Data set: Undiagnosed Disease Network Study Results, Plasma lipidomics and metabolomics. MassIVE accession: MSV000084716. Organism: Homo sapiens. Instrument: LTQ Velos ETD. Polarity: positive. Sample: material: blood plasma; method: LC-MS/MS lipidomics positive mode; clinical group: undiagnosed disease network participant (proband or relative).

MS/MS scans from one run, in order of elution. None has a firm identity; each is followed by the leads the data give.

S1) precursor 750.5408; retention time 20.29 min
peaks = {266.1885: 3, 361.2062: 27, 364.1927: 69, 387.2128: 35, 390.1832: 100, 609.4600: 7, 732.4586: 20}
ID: Best ion formula, uncertain: C43H77NO7P+. This scan alone may not settle the call.
Fragment ions: 390.1832 C21H29NO4P+

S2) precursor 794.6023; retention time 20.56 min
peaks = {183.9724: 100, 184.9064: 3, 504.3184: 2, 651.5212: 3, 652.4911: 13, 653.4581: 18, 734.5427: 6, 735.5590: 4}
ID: Best ion formula, uncertain: C46H85NO7P+. This scan alone may not settle the call. Some main peaks are unassigned, so the spectrum may be mixed.

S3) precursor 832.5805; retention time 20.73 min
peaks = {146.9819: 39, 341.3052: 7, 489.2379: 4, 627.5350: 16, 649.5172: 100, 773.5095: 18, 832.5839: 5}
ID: A weak lead: PC 38:4, C46H84NO8P, [M+Na]+.
Fragment ions: 146.9819 C2H5NaO4P+; 341.3052 C21H41O3+; 489.2379 C25H39NaO6P+; 773.5095 C43H75NaO8P+ (C3H9N lost); 832.5839 C46H84NNaO8P+ (precursor)

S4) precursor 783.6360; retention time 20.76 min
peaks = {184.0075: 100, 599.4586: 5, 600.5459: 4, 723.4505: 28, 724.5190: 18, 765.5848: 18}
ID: Probably SM 40:3;O2, C45H87N2O6P, as [M+H]+. This scan alone may not settle the call.

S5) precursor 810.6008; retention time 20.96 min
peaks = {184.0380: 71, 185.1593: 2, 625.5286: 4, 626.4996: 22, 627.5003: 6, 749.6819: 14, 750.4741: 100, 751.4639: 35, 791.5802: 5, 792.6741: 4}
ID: Best ion formula, uncertain: C46H85NO8P+. This scan alone may not settle the call. Some main peaks are unassigned, so the spectrum may be mixed.

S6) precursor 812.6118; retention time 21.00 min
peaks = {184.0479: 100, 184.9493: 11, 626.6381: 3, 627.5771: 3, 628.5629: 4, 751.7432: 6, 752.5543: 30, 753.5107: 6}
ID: Best ion formula, uncertain: C46H87NO8P+. This scan alone may not settle the call.

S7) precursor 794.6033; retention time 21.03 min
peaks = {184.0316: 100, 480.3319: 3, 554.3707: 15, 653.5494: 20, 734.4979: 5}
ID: A weak lead: PC 38:3, C46H86NO8P, [M+H-H2O]+. This scan alone may not settle the call.

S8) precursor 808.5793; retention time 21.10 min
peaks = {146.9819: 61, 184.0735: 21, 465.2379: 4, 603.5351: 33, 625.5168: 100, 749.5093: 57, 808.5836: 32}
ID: Best ion formula, uncertain: C44H84NNaO8P+. Class: Glycerophospholipids.
Fragment ions: 146.9819 C2H5NaO4P+; 749.5093 C41H75NaO8P+ (C3H9N lost); 808.5836 C44H84NNaO8P+ (precursor)

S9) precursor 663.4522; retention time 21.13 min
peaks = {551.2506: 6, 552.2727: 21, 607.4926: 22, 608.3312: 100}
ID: Ion formula C42H64O4P+; adduct and structure open. This scan alone may not settle the call. Some main peaks are unassigned, so the spectrum may be mixed.

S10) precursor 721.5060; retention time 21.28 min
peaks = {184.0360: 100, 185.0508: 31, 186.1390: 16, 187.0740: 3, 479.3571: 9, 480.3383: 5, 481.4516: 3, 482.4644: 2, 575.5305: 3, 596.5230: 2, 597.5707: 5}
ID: Best ion formula, uncertain: C38H73O12+. This scan alone may not settle the call.
Fragment ions: 184.0360 C8H8O5+•; 479.3571 C25H51O8+

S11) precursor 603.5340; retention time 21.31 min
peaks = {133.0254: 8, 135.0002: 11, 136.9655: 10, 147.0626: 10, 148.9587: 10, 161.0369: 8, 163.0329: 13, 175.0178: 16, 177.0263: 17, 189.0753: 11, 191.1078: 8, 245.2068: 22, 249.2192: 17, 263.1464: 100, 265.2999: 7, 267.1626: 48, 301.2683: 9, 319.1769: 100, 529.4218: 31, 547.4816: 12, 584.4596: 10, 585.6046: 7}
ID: Best ion formula, uncertain: C39H71O4+. Some main peaks are unassigned, so the spectrum may be mixed.

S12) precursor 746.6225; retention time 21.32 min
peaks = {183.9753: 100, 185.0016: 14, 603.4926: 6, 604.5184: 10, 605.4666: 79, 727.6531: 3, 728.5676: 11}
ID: Best ion formula, uncertain: C42H86N2O6P+. The selected precursor is its M+1 isotope peak.

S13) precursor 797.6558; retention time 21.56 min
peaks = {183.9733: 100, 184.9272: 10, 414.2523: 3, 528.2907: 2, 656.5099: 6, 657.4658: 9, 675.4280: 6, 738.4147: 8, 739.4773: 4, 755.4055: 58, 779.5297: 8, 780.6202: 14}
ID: Best ion formula, uncertain: C46H90N2O6P+. This scan alone may not settle the call.

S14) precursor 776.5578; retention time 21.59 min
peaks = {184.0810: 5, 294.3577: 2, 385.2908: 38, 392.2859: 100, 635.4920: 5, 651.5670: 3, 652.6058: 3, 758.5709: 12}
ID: Best ion formula, uncertain: C45H79NO7P+.

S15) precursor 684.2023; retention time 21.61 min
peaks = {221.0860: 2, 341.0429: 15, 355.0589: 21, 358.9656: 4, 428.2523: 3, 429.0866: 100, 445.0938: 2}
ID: Reads as siloxane background ion. This scan alone may not settle the call.
